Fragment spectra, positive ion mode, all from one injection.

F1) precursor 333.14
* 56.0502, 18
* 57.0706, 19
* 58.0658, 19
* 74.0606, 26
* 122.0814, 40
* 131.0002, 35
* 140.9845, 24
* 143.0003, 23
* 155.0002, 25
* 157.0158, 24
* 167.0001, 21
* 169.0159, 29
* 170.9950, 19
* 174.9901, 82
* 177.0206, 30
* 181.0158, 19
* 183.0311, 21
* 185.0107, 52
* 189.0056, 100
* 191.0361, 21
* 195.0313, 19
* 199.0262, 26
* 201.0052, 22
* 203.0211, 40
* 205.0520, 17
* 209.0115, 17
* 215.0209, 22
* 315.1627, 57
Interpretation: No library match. Formula: undetermined. By mass alone: 122.0814 C4H12NO3+, 74.0606 C3H8NO+. RT = 5.4 min

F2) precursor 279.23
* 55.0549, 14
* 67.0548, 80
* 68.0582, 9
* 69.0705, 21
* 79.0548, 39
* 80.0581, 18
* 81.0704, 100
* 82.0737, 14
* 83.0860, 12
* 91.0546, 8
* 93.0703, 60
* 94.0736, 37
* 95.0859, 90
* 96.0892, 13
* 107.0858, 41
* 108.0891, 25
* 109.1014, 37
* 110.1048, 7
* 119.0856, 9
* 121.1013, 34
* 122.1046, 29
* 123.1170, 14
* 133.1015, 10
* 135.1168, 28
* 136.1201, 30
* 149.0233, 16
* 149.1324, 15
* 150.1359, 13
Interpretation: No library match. Formula: undetermined. By mass alone: 149.1324 C11H17+, 119.0856 C9H11+, 83.0860 C6H11+, 79.0548 C6H7+, 69.0705 C5H9+, 67.0548 C5H7+, 55.0549 C4H7+. RT = 5.4 min

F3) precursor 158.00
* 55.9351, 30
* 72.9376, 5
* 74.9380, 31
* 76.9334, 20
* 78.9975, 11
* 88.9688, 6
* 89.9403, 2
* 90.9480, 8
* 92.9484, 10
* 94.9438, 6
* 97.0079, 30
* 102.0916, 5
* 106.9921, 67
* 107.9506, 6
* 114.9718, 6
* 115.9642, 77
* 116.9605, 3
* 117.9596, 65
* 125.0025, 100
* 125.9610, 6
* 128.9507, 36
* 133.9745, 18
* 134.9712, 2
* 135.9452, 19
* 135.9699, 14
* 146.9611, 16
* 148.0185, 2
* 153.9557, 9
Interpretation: Likely inorganic or metal-containing ion. A better scan would help confirm this. (p = 0.78). RT = 5.2 min

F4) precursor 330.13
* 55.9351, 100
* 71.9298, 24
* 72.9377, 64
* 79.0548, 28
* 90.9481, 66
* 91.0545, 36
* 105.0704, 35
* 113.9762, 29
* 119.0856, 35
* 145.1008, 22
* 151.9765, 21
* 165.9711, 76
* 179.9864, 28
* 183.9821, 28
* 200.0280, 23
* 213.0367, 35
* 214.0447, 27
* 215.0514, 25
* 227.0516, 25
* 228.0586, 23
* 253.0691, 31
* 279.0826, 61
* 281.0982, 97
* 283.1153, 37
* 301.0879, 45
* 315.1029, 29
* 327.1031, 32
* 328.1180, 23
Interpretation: Reads as iron adduct ion (FeC13H28N3OS+). (p = 0.79). RT = 5.4 min

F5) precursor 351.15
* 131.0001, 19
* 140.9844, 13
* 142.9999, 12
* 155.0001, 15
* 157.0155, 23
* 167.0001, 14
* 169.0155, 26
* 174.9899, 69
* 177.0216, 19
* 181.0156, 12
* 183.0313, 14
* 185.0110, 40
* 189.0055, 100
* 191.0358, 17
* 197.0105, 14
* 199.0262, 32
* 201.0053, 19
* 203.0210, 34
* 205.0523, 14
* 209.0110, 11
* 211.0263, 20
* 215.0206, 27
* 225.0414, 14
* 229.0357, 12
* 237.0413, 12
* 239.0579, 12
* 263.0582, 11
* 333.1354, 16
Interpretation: Reads as nickel adduct ion (NiC15H33O3S+). (p = 0.80). RT = 5.3 min

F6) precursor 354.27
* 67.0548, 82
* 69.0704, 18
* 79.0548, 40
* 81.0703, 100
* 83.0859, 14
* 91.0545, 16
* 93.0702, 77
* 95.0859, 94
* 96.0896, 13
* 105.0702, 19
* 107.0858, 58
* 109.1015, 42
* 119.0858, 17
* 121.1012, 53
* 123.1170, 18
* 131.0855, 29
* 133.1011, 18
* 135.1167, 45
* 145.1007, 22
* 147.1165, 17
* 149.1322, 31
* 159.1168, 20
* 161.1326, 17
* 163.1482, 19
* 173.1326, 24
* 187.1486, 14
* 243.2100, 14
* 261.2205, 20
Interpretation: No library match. Formula: undetermined. By mass alone: 149.1322 C11H17+, 131.0855 C10H11+, 123.1170 C9H15+, 119.0858 C9H11+, 109.1015 C8H13+, 107.0858 C8H11+, 105.0702 C8H9+, 95.0859 C7H11+, 93.0702 C7H9+, 91.0545 C7H7+, 83.0859 C6H11+, 81.0703 C6H9+, 79.0548 C6H7+, 69.0704 C5H9+, 67.0548 C5H7+. Often a marker: 91.0545 (benzyl or tropylium); isomers are possible. RT = 5.3 min

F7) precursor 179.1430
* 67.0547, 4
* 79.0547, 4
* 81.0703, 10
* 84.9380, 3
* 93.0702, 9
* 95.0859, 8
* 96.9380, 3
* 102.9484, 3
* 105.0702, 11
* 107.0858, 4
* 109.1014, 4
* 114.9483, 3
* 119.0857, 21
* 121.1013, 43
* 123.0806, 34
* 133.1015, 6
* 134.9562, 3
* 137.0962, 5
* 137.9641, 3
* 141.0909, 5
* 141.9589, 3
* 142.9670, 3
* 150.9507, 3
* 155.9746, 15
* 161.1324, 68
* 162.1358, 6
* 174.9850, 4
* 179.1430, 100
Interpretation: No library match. Formula: undetermined. By mass alone: 161.1324 C12H17+, 137.0962 C9H13O+, 123.0806 C8H11O+, 119.0857 C9H11+, 109.1014 C8H13+, 107.0858 C8H11+, 105.0702 C8H9+, 95.0859 C7H11+, 93.0702 C7H9+, 81.0703 C6H9+, 79.0547 C6H7+, 67.0547 C5H7+. RT = 5.4 min

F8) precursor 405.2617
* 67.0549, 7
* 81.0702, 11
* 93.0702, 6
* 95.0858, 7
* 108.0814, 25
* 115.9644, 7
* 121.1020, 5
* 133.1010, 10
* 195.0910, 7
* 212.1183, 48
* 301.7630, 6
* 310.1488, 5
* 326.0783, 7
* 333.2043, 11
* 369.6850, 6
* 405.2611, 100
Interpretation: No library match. Formula: undetermined. By mass alone: 108.0814 C7H10N+, 95.0858 C7H11+, 93.0702 C7H9+, 81.0702 C6H9+, 67.0549 C5H7+. RT = 5.3 min

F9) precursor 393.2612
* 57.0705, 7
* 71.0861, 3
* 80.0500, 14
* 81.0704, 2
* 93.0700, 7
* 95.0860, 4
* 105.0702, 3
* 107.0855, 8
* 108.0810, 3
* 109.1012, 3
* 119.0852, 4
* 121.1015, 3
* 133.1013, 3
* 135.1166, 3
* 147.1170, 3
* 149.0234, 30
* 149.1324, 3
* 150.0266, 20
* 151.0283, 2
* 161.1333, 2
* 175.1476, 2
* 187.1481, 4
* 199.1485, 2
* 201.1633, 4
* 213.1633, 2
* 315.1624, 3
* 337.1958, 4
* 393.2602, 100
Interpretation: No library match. Formula: undetermined. By mass alone: 161.1333 C12H17+, 149.1324 C11H17+, 119.0852 C9H11+, 109.1012 C8H13+, 108.0810 C7H10N+, 107.0855 C8H11+, 105.0702 C8H9+, 95.0860 C7H11+, 93.0700 C7H9+, 81.0704 C6H9+, 80.0500 C5H6N+, 71.0861 C5H11+, 57.0705 C4H9+. RT = 5.3 min

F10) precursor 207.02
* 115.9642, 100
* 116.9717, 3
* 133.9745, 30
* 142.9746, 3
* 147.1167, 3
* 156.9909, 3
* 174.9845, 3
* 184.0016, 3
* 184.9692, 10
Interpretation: Likely inorganic or metal-containing ion. A better scan would help confirm this. (p = 0.78). RT = 5.3 min

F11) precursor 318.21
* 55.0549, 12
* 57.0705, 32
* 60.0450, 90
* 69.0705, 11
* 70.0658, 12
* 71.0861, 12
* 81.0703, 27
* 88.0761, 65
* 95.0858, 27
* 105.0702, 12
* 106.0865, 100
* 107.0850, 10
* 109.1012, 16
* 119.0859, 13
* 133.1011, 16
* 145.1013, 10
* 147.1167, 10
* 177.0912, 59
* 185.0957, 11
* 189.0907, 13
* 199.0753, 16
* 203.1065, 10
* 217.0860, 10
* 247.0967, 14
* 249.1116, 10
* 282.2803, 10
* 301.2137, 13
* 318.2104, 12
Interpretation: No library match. Formula: undetermined. By mass alone: 109.1012 C8H13+, 106.0865 C4H12NO2+, 105.0702 C8H9+, 95.0858 C7H11+, 88.0761 C4H10NO+, 81.0703 C6H9+, 71.0861 C5H11+, 70.0658 C4H8N+, 69.0705 C5H9+, 60.0450 C2H6NO+, 57.0705 C4H9+, 55.0549 C4H7+. RT = 5.3 min

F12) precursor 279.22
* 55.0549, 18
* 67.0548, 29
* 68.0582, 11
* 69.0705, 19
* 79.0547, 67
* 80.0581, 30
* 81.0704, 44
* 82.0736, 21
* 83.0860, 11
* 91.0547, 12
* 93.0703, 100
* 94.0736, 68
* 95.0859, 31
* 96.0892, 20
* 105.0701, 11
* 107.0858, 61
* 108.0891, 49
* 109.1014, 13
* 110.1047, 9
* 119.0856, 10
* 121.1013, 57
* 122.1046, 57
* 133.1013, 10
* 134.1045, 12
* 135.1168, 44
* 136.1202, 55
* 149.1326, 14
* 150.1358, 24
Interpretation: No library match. Formula: undetermined. By mass alone: 79.0547 C6H7+, 69.0705 C5H9+, 67.0548 C5H7+. RT = 5.3 min

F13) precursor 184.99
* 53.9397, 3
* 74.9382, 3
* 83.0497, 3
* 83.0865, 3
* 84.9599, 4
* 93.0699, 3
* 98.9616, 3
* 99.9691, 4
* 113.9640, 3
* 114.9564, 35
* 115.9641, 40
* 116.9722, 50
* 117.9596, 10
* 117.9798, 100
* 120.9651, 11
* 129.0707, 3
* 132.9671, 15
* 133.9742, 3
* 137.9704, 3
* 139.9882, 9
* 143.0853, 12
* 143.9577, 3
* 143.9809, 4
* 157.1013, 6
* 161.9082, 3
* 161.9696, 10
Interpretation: Likely inorganic or metal-containing ion. (p = 0.80). RT = 5.3 min

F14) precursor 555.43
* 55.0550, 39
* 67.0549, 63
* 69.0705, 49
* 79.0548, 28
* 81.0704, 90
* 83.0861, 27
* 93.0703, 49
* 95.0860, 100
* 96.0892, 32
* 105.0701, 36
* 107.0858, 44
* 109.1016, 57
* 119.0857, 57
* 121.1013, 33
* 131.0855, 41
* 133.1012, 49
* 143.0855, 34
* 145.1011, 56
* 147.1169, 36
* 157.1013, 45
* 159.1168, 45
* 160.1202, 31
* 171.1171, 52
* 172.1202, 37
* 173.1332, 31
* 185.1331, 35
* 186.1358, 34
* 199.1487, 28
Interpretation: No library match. Formula: undetermined. By mass alone: 173.1332 C13H17+, 171.1171 C13H15+, 159.1168 C12H15+, 157.1013 C12H13+, 145.1011 C11H13+, 143.0855 C11H11+, 131.0855 C10H11+, 119.0857 C9H11+, 109.1016 C8H13+, 107.0858 C8H11+, 105.0701 C8H9+, 95.0860 C7H11+, 93.0703 C7H9+, 83.0861 C6H11+, 81.0704 C6H9+, 79.0548 C6H7+, 69.0705 C5H9+, 67.0549 C5H7+. RT = 5.4 min

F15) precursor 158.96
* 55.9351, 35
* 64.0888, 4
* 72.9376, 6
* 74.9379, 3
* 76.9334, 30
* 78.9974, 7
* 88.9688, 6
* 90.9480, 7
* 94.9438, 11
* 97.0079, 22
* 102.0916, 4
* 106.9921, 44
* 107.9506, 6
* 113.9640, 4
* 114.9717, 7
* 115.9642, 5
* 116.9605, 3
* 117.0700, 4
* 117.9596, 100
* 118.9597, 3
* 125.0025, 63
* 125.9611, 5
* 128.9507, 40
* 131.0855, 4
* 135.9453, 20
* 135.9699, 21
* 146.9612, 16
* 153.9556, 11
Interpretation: Reads as calcium adduct ion (CaC4H2NO2Na+). (p = 0.69). RT = 5.5 min

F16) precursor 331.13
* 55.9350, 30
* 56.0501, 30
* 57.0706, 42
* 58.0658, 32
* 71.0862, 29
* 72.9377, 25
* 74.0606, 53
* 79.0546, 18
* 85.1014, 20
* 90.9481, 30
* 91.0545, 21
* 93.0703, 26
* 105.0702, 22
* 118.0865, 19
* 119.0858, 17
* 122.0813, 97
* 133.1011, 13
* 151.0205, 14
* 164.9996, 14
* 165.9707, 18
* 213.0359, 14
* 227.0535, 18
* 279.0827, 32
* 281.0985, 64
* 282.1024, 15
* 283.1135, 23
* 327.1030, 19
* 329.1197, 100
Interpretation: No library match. Formula: undetermined. By mass alone: 122.0813 C4H12NO3+, 119.0858 C9H11+, 118.0865 C5H12NO2+, 105.0702 C8H9+, 93.0703 C7H9+, 91.0545 C7H7+, 85.1014 C6H13+, 79.0546 C6H7+, 74.0606 C3H8NO+, 71.0862 C5H11+, 58.0658 C3H8N+, 57.0706 C4H9+, 56.0501 C3H6N+. Often a marker: 91.0545 (benzyl or tropylium); isomers are possible. RT = 5.3 min

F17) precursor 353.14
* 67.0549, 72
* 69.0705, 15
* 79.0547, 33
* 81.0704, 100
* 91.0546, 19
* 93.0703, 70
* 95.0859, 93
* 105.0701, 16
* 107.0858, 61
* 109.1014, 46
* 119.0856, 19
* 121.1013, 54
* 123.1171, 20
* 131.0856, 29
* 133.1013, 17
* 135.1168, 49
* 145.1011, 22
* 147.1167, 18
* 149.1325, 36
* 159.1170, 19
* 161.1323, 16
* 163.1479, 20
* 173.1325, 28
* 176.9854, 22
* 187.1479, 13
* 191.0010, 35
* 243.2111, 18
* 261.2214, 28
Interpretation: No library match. Formula: undetermined. By mass alone: 173.1325 C13H17+, 163.1479 C12H19+, 161.1323 C12H17+, 159.1170 C12H15+, 149.1325 C11H17+, 145.1011 C11H13+, 131.0856 C10H11+, 123.1171 C9H15+, 119.0856 C9H11+, 109.1014 C8H13+, 107.0858 C8H11+, 105.0701 C8H9+, 95.0859 C7H11+, 93.0703 C7H9+, 91.0546 C7H7+, 81.0704 C6H9+, 79.0547 C6H7+, 69.0705 C5H9+, 67.0549 C5H7+. Often a marker: 91.0546 (benzyl or tropylium); isomers are possible. RT = 5.3 min

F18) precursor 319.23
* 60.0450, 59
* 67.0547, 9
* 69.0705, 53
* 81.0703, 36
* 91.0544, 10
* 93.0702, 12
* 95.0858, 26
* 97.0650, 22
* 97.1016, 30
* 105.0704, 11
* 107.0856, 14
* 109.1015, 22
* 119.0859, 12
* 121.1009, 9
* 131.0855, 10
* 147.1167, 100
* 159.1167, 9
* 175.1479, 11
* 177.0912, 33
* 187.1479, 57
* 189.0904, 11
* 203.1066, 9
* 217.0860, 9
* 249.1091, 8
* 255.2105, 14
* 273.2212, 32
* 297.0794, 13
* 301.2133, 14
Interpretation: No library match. Formula: undetermined. By mass alone: 119.0859 C9H11+, 109.1015 C8H13+, 107.0856 C8H11+, 105.0704 C8H9+, 97.1016 C7H13+, 97.0650 C6H9O+, 95.0858 C7H11+, 93.0702 C7H9+, 91.0544 C7H7+, 81.0703 C6H9+, 69.0705 C5H9+, 67.0547 C5H7+, 60.0450 C2H6NO+. RT = 5.3 min

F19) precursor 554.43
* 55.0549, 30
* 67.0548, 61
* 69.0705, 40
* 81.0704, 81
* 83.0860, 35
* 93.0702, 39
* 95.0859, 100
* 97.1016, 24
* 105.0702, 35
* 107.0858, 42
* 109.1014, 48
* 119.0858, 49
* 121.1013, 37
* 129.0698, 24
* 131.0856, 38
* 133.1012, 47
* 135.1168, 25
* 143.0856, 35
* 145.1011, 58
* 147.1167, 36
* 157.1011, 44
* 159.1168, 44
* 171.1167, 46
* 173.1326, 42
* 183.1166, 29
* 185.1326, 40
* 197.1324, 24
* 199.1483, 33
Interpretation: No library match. Formula: undetermined. By mass alone: 173.1326 C13H17+, 171.1167 C13H15+, 159.1168 C12H15+, 157.1011 C12H13+, 145.1011 C11H13+, 143.0856 C11H11+, 131.0856 C10H11+, 129.0698 C10H9+, 119.0858 C9H11+, 109.1014 C8H13+, 107.0858 C8H11+, 105.0702 C8H9+, 97.1016 C7H13+, 95.0859 C7H11+, 93.0702 C7H9+, 83.0860 C6H11+, 81.0704 C6H9+, 69.0705 C5H9+, 67.0548 C5H7+, 55.0549 C4H7+. RT = 5.3 min

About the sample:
Organism: Euphorbiaceae
MS platform: Q-Exactive Plus
Preparation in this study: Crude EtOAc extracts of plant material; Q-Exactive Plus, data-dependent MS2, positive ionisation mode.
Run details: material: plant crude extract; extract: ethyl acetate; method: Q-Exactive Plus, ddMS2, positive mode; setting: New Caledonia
Study: New Caledonian Euphorbiaceae part1
